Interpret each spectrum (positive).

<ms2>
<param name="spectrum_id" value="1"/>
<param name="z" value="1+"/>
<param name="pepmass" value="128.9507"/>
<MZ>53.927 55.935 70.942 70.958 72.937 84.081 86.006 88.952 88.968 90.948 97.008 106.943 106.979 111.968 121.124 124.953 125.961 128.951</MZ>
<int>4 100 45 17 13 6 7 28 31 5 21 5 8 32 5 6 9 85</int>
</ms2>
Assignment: Likely inorganic or metal-containing ion. Estimated probability 0.80. It comes off at 8.2 min.

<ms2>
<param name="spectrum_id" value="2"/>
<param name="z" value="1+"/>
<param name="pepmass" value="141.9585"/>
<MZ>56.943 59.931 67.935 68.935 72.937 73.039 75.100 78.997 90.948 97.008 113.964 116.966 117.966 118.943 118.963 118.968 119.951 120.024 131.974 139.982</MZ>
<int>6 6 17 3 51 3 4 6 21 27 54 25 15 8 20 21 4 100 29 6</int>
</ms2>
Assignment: Likely inorganic or metal-containing ion. Estimated probability 0.80. It comes off at 8.2 min.

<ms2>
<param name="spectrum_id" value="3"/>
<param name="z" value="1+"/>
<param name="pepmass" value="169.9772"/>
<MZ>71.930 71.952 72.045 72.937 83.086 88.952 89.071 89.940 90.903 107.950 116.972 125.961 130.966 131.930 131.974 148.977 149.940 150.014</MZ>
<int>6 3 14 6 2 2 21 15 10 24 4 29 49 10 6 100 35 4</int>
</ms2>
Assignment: Likely inorganic or metal-containing ion. Estimated probability 0.80. It comes off at 8.2 min.

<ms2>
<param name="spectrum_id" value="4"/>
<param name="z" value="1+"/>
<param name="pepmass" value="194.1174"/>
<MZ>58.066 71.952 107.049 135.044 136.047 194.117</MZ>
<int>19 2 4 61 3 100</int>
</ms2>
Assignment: [M]+ of C11H16NO2; a weak lead is (4-carboxyphenyl)methyl-trimethylazanium, C[N+](C)(C)Cc1ccc(C(=O)O)cc1 or something close to it. Estimated probability 0.52. It comes off at 8.3 min.
Chance of each structure for C11H16NO2 [M]+: (4-carboxyphenyl)methyl-trimethylazanium, C[N+](C)(C)Cc1ccc(C(=O)O)cc1 0.35 | (3-carboxyphenyl)methyl-trimethylazanium, C[N+](C)(C)Cc1cccc(C(=O)O)c1 0.06 | something else 0.59
Assigned peaks: 58.066 C3H8N+ loss of C8H8O2 | 107.049 C7H7O+ loss of C4H9NO | 135.044 C8H7O2+ loss of C3H9N | 194.117 C11H16NO2+ (precursor)

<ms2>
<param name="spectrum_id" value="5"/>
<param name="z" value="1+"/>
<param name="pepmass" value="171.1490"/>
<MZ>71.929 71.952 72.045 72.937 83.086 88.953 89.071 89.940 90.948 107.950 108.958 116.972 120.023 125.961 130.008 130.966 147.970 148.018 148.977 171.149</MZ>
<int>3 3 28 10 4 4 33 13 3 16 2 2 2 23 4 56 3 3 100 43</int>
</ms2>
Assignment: Ion formula probably C9H19N2O+. Some main peaks are unassigned, so the spectrum may be mixed. It comes off at 8.4 min.

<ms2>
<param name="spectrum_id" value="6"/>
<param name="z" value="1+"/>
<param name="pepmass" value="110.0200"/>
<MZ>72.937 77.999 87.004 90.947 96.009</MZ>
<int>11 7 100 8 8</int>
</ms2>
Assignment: Reads as magnesium adduct ion (MgC2H4N3O+). This scan alone may not settle the call. Estimated probability 0.90. It comes off at 8.4 min.

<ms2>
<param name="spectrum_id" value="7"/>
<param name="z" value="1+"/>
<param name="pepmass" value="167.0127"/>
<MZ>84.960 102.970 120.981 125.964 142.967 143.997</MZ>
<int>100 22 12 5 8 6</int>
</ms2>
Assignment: Likely inorganic or metal-containing ion. Estimated probability 0.80. It comes off at 8.5 min.

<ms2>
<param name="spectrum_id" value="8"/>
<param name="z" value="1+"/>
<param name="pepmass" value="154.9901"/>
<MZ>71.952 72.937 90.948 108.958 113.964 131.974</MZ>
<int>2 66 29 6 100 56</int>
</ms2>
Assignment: Likely inorganic or metal-containing ion. Estimated probability 0.80. It comes off at 8.6 min.

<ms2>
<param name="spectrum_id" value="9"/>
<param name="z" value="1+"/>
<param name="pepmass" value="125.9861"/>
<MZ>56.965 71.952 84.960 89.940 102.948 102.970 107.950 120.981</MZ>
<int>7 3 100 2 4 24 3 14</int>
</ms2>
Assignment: Reads as calcium adduct ion (CaC3H4NO2+). Estimated probability 0.65. It comes off at 8.6 min.

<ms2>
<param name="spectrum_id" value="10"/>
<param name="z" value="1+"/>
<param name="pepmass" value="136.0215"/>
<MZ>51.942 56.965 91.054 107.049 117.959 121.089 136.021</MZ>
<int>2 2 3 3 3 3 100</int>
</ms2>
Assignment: Likely inorganic or metal-containing ion. This scan alone may not settle the call. Estimated probability 0.78. It comes off at 8.6 min.

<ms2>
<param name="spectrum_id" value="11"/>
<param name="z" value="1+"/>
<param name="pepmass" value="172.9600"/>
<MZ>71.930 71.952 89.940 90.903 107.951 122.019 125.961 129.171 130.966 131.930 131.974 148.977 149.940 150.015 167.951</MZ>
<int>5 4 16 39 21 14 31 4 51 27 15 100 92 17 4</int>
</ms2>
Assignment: Likely inorganic or metal-containing ion. Estimated probability 0.80. It comes off at 8.7 min.

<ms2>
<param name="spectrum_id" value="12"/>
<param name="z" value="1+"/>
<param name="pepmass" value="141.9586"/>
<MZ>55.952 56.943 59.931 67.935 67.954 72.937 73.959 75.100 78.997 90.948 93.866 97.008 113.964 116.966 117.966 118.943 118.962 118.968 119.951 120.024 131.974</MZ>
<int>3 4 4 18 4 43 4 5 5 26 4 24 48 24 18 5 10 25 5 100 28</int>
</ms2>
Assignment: Likely inorganic or metal-containing ion. Estimated probability 0.80. It comes off at 8.7 min.

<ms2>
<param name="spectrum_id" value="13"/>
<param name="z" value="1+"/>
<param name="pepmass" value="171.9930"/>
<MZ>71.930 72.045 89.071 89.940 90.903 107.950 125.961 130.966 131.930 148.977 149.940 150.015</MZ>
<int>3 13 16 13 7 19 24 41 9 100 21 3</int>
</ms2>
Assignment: Likely inorganic or metal-containing ion. Estimated probability 0.80. It comes off at 8.7 min.

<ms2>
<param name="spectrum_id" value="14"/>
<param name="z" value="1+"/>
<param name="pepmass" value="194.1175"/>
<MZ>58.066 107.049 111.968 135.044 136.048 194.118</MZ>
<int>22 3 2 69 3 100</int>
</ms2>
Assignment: [M]+ of C11H16NO2; a weak lead is (4-carboxyphenyl)methyl-trimethylazanium, C[N+](C)(C)Cc1ccc(C(=O)O)cc1 or something close to it. Estimated probability 0.52. It comes off at 8.8 min.
Chance of each structure for C11H16NO2 [M]+: (4-carboxyphenyl)methyl-trimethylazanium, C[N+](C)(C)Cc1ccc(C(=O)O)cc1 0.35 | (3-carboxyphenyl)methyl-trimethylazanium, C[N+](C)(C)Cc1cccc(C(=O)O)c1 0.06 | something else 0.59
Assigned peaks: 58.066 C3H8N+ loss of C8H8O2 | 107.049 C7H7O+ loss of C4H9NO | 135.044 C8H7O2+ loss of C3H9N | 194.118 C11H16NO2+ (precursor)

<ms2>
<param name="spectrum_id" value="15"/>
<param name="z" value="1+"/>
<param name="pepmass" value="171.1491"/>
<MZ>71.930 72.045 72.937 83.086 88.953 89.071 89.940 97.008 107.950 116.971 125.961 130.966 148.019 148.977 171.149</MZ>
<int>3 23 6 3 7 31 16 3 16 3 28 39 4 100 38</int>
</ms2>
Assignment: Ion formula probably C9H19N2O+. Some main peaks are unassigned, so the spectrum may be mixed. It comes off at 8.9 min.

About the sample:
Mass spectrometer: Q Exactive
Method: C18 positive mode Q Exactive
Run type: blank
Study: ONR Primary - Human-Plasma
MassIVE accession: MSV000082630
